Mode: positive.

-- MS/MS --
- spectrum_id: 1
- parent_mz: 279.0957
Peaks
(57.0700,8.1) (C4H9+), (116.9663,6.9),
(121.0288,49.2) (C7H5O2+ (loss of C4H11N2NaO3)), (139.0030,10.6),
(147.0531,6.6) (C6H8N2NaO+ (loss of C5H8O4)), (149.0237,100.0) (C8H5O3+ (loss of C3H11N2NaO2)),
(215.0819,20.9), (219.0573,22.7),
(261.0876,11.5), (279.0944,15.5) (precursor)
Result: C11H16N2NaO5+; most likely C11H16N2O5 as [M+Na]+. No structure assigned. This scan alone may not settle the call. Collision energy 40.
Structure candidates for C11H16N2O5 [M+Na]+, most likely first: 1-(beta-Ribofuranosyl)-1,4-dihydronicotinamide, NC(=O)C1=CN(C2OC(CO)C(O)C2O)C=CC1 (0.28); O=C(NC1OC(CO)C(O)C1O)C1C=CC=NC1 (0.07); C=C1NC(=O)C(C)=CN1C1OC(CO)C(O)C1O (0.05); none of these (0.60)

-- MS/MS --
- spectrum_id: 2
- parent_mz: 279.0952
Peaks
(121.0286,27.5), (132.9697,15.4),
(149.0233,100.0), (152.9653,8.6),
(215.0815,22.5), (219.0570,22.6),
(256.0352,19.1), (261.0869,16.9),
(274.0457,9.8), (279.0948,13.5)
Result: Formula candidates: C11H16N2NaO5+ 0.10. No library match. Collision energy 40.

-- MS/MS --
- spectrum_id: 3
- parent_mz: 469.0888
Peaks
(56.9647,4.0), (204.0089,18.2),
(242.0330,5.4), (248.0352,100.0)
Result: Formula candidates: C23H21N2O5S2+ 0.18. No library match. Collision energy 60.

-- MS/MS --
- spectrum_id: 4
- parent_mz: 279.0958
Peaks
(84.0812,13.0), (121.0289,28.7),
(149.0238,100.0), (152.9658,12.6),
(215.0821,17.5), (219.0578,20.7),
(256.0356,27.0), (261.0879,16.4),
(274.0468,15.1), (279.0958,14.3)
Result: Low-mass fragments fit 84.0812 C5H10N+. Formula candidates: C6H20N2O8P+ 0.18. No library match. Collision energy 40.

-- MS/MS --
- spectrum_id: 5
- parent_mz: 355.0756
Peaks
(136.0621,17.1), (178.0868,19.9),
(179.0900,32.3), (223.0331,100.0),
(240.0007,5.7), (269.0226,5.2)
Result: Mass differences fit C5H8O4 to 223.0331. Low-mass fragments fit 136.0621 C5H6N5+. Possible markers: 136.0621 (protonated adenine). No confident formula. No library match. Collision energy 40.

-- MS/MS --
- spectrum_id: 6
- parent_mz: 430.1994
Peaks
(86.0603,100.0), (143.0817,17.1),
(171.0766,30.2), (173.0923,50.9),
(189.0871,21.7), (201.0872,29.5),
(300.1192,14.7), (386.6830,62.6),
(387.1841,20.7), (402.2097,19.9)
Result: Low-mass fragments fit 173.0923 C7H13N2O3+, 171.0766 C7H11N2O3+, 143.0817 C6H11N2O2+, 86.0603 C4H8NO+. No confident formula. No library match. Collision energy 30.

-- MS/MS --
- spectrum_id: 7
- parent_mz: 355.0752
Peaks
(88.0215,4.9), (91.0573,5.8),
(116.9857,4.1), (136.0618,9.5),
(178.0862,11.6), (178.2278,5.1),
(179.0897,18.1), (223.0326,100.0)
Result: Mass differences fit C5H8O4 to 223.0326. Low-mass fragments fit 136.0618 C5H6N5+. Formula candidates: C18H15N2O4S+ 0.35. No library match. Collision energy 40.

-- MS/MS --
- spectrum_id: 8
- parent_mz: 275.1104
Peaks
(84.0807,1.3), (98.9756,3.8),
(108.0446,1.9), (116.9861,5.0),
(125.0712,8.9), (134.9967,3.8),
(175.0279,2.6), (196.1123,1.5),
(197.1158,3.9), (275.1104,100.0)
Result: Low-mass fragments fit 125.0712 C6H9N2O+, 108.0446 C6H6NO+, 84.0807 C5H10N+. No confident formula. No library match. Collision energy 30.

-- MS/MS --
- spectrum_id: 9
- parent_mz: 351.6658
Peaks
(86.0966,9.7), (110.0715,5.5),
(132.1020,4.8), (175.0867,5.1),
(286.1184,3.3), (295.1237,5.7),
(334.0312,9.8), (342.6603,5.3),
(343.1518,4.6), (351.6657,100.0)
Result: Low-mass fragments fit 132.1020 C6H14NO2+, 110.0715 C5H8N3+, 86.0966 C5H12N+. Possible markers: 110.0715 (histidine immonium), 86.0966 (leucine or isoleucine immonium). No confident formula. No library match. Collision energy 15.

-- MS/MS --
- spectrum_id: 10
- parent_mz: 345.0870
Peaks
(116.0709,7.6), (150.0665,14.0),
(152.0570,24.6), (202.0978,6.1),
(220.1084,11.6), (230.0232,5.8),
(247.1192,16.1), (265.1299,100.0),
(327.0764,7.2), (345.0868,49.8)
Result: Mass differences fit SO3 to 265.1299. Formula candidates: C12H17N4O6S+ 0.53. If right, neutral C12H16N4O6S, [M+H]+. If C12H17N4O6S+: peaks explained: 327.0764 C12H15N4O5S+, 265.1299 C12H17N4O3+, 247.1192 C12H15N4O2+, 230.0232 C7H8N3O4S+, 220.1084 C11H14N3O2+, 202.0978 C11H12N3O+, 150.0665 C7H8N3O+, 116.0709 C5H10NO2+. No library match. Collision energy 25.

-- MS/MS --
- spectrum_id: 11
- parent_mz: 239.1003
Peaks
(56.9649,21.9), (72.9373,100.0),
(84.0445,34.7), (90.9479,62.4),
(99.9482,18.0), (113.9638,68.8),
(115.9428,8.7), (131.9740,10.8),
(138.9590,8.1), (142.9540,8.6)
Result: Low-mass fragments fit 84.0445 C4H6NO+. Possible markers: 84.0445 (glutamate or glutamine fragment). No confident formula. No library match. Collision energy 60.

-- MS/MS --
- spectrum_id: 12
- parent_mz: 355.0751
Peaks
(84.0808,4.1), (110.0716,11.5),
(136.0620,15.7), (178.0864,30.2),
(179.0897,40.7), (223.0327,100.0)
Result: Mass differences fit C5H8O4 to 223.0327. Low-mass fragments fit 136.0620 C5H6N5+, 110.0716 C5H8N3+. Possible markers: 136.0620 (protonated adenine). No confident formula. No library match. Collision energy 40.

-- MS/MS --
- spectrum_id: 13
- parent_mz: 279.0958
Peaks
(121.0288,38.2) (C7H5O2+ (loss of C4H11N2NaO3)), (134.9549,14.4),
(139.0031,15.0), (149.0237,100.0) (C8H5O3+ (loss of C3H11N2NaO2)),
(152.9656,28.2), (166.9821,12.3) (C4H2NNaO5+•),
(215.0822,12.4), (219.0576,16.6),
(256.0352,15.5), (279.0941,18.7) (precursor)
Result: C11H16N2NaO5+; most likely C11H16N2O5 as [M+Na]+. No structure assigned. This scan alone may not settle the call. Collision energy 40.
Structure candidates for C11H16N2O5 [M+Na]+, most likely first: 1-(beta-Ribofuranosyl)-1,4-dihydronicotinamide, NC(=O)C1=CN(C2OC(CO)C(O)C2O)C=CC1 (0.28); O=C(NC1OC(CO)C(O)C1O)C1C=CC=NC1 (0.07); C=C1NC(=O)C(C)=CN1C1OC(CO)C(O)C1O (0.05); none of these (0.60)

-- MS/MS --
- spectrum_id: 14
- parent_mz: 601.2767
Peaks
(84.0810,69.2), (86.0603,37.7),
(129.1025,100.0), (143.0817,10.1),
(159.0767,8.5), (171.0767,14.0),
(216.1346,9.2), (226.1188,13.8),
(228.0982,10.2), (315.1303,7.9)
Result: Low-mass fragments fit 171.0767 C7H11N2O3+, 159.0767 C6H11N2O3+, 143.0817 C6H11N2O2+, 129.1025 C6H13N2O+, 86.0603 C4H8NO+, 84.0810 C5H10N+. Possible markers: 84.0810 (lysine or pipecolate immonium). No confident formula. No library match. Collision energy 40.

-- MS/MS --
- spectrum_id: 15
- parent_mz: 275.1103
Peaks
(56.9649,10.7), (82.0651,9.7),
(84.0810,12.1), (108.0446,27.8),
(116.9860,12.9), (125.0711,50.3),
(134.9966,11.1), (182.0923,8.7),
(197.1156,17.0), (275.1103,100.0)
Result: Low-mass fragments fit 125.0711 C6H9N2O+, 108.0446 C6H6NO+, 84.0810 C5H10N+, 82.0651 C5H8N+. Possible markers: 84.0810 (lysine or pipecolate immonium). No confident formula. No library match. Collision energy 40.

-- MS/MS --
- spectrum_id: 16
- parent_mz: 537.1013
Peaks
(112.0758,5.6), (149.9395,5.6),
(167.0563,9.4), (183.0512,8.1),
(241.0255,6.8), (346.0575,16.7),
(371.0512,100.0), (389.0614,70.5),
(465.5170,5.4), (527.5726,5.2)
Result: Low-mass fragments fit 167.0563 C6H7N4O2+, 112.0758 C6H10NO+. No confident formula. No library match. Collision energy 25.

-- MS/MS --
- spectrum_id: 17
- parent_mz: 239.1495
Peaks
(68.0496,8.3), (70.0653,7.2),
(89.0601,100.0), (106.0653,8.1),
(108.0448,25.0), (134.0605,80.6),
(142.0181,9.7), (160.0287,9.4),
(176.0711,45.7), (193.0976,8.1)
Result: Ion formula C10H23O6+; adduct and structure open. This scan alone may not settle the call. Some main peaks are unassigned, so the spectrum may be mixed. Collision energy 40.

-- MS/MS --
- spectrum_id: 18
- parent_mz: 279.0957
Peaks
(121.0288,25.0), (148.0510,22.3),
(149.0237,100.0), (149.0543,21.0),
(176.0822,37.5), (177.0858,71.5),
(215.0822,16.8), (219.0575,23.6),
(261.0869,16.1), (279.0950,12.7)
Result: Ion formula C11H16N2NaO5+; adduct and structure open. This scan alone may not settle the call. Collision energy 40.

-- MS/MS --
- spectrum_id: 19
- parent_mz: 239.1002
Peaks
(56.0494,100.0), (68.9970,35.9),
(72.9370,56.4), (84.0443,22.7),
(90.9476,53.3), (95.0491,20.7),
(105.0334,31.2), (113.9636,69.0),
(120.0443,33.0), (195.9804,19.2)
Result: Low-mass fragments fit 95.0491 C6H7O+, 84.0443 C4H6NO+, 56.0494 C3H6N+. Possible markers: 84.0443 (glutamate or glutamine fragment). No confident formula. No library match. Collision energy 50.

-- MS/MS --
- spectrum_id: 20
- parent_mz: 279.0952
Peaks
(121.0286,29.0) (C7H5O2+ (loss of C4H11N2NaO3)), (132.9696,13.8),
(149.0235,100.0) (C8H5O3+ (loss of C3H11N2NaO2)), (215.0816,28.1),
(219.0573,15.5), (256.0354,24.1),
(261.0091,8.3), (261.0873,18.1),
(274.0460,11.8), (279.0946,16.9) (precursor)
Result: C11H16N2NaO5+; most likely C11H16N2O5 as [M+Na]+. No structure assigned. This scan alone may not settle the call. Collision energy 40.
Structure candidates for C11H16N2O5 [M+Na]+, most likely first: 1-(beta-Ribofuranosyl)-1,4-dihydronicotinamide, NC(=O)C1=CN(C2OC(CO)C(O)C2O)C=CC1 (0.28); O=C(NC1OC(CO)C(O)C1O)C1C=CC=NC1 (0.07); C=C1NC(=O)C(C)=CN1C1OC(CO)C(O)C1O (0.05); none of these (0.60)

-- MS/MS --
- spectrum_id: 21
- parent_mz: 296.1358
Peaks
(164.0933,100.0) (C7H10N5+ (loss of C5H8O4)), (296.1360,4.9) (precursor)
Result: Ion formula C12H18N5O4+; adduct and structure open. Collision energy 25.
Structure candidates for C12H17N5O4 [M+H]+, most likely first: N6,N6-Dimethyladenosine, CN(C)c1ncnc2c1ncn2C1OC(CO)C(O)C1O (0.20); none of these (0.80)

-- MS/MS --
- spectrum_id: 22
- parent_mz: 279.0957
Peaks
(57.0700,7.4) (C4H9+), (84.0812,12.3) (C5H10N+ (loss of C6H6NNaO5)),
(116.9665,8.7), (121.0289,29.8) (C7H5O2+ (loss of C4H11N2NaO3)),
(139.0029,11.4), (149.0238,100.0) (C8H5O3+ (loss of C3H11N2NaO2)),
(219.0572,23.6), (256.0357,13.7),
(274.0468,8.6), (279.0954,16.1) (precursor)
Result: C11H16N2NaO5+; most likely C11H16N2O5 as [M+Na]+. No structure assigned. This scan alone may not settle the call. Collision energy 40.
Structure candidates for C11H16N2O5 [M+Na]+, most likely first: 1-(beta-Ribofuranosyl)-1,4-dihydronicotinamide, NC(=O)C1=CN(C2OC(CO)C(O)C2O)C=CC1 (0.28); O=C(NC1OC(CO)C(O)C1O)C1C=CC=NC1 (0.07); C=C1NC(=O)C(C)=CN1C1OC(CO)C(O)C1O (0.05); none of these (0.60)

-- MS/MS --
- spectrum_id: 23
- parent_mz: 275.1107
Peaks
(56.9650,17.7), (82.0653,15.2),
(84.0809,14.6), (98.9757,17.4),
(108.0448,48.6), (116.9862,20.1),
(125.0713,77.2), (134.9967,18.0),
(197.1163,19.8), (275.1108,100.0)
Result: Low-mass fragments fit 125.0713 C6H9N2O+, 108.0448 C6H6NO+, 84.0809 C5H10N+, 82.0653 C5H8N+. Possible markers: 84.0809 (lysine or pipecolate immonium). No confident formula. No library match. Collision energy 40.

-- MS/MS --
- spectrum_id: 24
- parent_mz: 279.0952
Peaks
(84.0808,12.1) (C5H10N+ (loss of C6H6NNaO5)), (116.9664,15.0),
(121.0285,34.8) (C7H5O2+ (loss of C4H11N2NaO3)), (139.0025,14.3),
(149.0233,100.0) (C8H5O3+ (loss of C3H11N2NaO2)), (158.9878,8.4),
(166.9818,15.4) (C4H2NNaO5+•), (219.0563,25.7),
(256.0350,15.1), (279.0934,12.8) (precursor)
Result: C11H16N2NaO5+; most likely C11H16N2O5 as [M+Na]+. No structure assigned. This scan alone may not settle the call. Collision energy 40.
Structure candidates for C11H16N2O5 [M+Na]+, most likely first: 1-(beta-Ribofuranosyl)-1,4-dihydronicotinamide, NC(=O)C1=CN(C2OC(CO)C(O)C2O)C=CC1 (0.28); O=C(NC1OC(CO)C(O)C1O)C1C=CC=NC1 (0.07); C=C1NC(=O)C(C)=CN1C1OC(CO)C(O)C1O (0.05); none of these (0.60)

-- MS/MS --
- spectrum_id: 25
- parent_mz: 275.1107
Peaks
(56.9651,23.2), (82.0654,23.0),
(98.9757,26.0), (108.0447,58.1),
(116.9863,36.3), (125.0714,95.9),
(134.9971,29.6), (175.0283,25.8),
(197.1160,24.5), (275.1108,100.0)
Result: Low-mass fragments fit 125.0714 C6H9N2O+, 108.0447 C6H6NO+, 82.0654 C5H8N+. No confident formula. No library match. Collision energy 40.

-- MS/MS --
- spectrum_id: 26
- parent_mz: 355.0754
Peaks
(223.0328,100.0) (C7H8N2NaO5+ (loss of C5H8O4))
Result: Best ion formula, uncertain: C12H16N2NaO9+. Collision energy 25.
Structure candidates for C12H16N2O9 [M+Na]+, most likely first: COC(=O)COc1cn(C2OC(CO)C(O)C2O)c(=O)[nH]c1=O (0.29); COC(=O)C(O)c1cn(C2OC(CO)C(O)C2O)c(=O)[nH]c1=O (0.06); O=C(O)C(O)Cc1cn(C2OC(CO)C(O)C2O)c(=O)[nH]c1=O (0.03); none of these (0.62)

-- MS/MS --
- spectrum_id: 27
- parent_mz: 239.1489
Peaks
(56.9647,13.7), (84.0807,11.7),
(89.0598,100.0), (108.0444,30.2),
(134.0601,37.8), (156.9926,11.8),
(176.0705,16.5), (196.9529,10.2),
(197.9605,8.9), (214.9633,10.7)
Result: Low-mass fragments fit 108.0444 C6H6NO+, 89.0598 C4H9O2+, 84.0807 C5H10N+. Possible markers: 89.0598 (polyethylene glycol unit). No confident formula. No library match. Collision energy 40.

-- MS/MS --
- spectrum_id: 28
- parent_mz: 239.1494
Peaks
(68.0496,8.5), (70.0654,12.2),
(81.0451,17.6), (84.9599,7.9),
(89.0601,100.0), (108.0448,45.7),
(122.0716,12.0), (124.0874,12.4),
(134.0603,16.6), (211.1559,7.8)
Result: Low-mass fragments fit 124.0874 C6H10N3+, 122.0716 C6H8N3+, 108.0448 C6H6NO+, 89.0601 C4H9O2+, 81.0451 C4H5N2+, 70.0654 C4H8N+, 68.0496 C4H6N+. Possible markers: 89.0601 (polyethylene glycol unit). No confident formula. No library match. Collision energy 40.

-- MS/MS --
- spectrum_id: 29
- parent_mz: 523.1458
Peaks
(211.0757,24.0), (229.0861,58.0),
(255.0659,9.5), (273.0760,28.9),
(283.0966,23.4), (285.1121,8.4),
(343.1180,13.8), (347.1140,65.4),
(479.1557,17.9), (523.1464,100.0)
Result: Mass differences fit CO2 to 479.1557, C6H8O6 to 347.1140. No confident formula. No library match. Collision energy 20.

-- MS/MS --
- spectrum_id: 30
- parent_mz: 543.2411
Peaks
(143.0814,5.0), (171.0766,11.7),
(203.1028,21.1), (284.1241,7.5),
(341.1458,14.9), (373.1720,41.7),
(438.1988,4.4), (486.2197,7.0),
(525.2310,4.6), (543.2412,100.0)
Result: Mass differences fit H2O to 525.2310. Low-mass fragments fit 171.0766 C7H11N2O3+, 143.0814 C6H11N2O2+. Formula candidates: C22H35N6O10+ 0.20. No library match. Collision energy 20.

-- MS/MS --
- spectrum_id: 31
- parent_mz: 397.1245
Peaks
(201.0659,4.8) (C11H9N2O2+ (loss of C6H12O7)), (221.0786,4.4),
(221.0920,4.6) (C11H13N2O3+ (loss of C6H8O6)), (221.1288,18.0) (C12H17N2O2+ (loss of C5H4O7)),
(229.0611,4.6) (C12H9N2O3+ (loss of C5H12O6)), (247.0715,31.0) (C12H11N2O4+ (loss of C5H10O5)),
(265.0821,100.0) (C12H13N2O5+ (loss of C5H8O4)), (397.1242,11.6) (precursor)
Result: Best ion formula, uncertain: C17H21N2O9+. Collision energy 20.

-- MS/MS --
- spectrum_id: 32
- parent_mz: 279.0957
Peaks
(116.9664,12.0), (121.0287,38.8) (C7H5O2+ (loss of C4H11N2NaO3)),
(139.0028,16.8), (149.0237,100.0) (C8H5O3+ (loss of C3H11N2NaO2)),
(152.9657,16.4), (158.9884,9.8),
(166.9824,11.8) (C4H2NNaO5+•), (215.0819,13.6),
(219.0574,14.5), (279.0953,10.0) (precursor)
Result: C11H16N2NaO5+; most likely C11H16N2O5 as [M+Na]+. No structure assigned. This scan alone may not settle the call. Collision energy 40.
Structure candidates for C11H16N2O5 [M+Na]+, most likely first: 1-(beta-Ribofuranosyl)-1,4-dihydronicotinamide, NC(=O)C1=CN(C2OC(CO)C(O)C2O)C=CC1 (0.28); O=C(NC1OC(CO)C(O)C1O)C1C=CC=NC1 (0.07); C=C1NC(=O)C(C)=CN1C1OC(CO)C(O)C1O (0.05); none of these (0.60)

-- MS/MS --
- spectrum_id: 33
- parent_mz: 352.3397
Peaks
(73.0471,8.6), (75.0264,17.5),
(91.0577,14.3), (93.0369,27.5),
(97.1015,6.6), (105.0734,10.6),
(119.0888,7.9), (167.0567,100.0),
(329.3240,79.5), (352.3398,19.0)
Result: Low-mass fragments fit 97.1015 C7H13+. No confident formula. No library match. Collision energy 20.

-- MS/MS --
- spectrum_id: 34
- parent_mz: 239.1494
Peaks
(70.0654,5.1), (89.0600,100.0) (C4H9O2+ (loss of C6H14O4)),
(133.0863,8.9) (C6H13O3+ (loss of C4H10O3)), (134.0967,4.6),
(156.9932,5.0), (193.0974,4.5)
Result: [M+H]+ of C10H22O6; a weak lead is pentaethylene glycol, OCCOCCOCCOCCOCCO or something close to it. Likely class: Organooxygen compounds. Collision energy 30.
Structure candidates for C10H22O6 [M+H]+, most likely first: pentaethylene glycol, OCCOCCOCCOCCOCCO (0.43); none of these (0.57)

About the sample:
Species named by the depositors: Homo sapiens
Study: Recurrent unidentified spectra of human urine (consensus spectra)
